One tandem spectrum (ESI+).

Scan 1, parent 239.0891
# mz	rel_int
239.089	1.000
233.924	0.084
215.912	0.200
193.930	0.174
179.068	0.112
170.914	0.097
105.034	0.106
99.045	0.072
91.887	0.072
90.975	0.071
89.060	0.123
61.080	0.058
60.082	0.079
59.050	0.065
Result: Tentative composition C10H16NaO5+. This ion alone may not settle the call. tR 0.7 min.

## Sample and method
Organism: Homo sapiens
Acquired on: Q Exactive
Study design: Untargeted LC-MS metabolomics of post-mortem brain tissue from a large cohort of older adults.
Sample metadata: material: brain tissue
Study: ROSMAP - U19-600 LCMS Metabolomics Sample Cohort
Tags: brain
Accession: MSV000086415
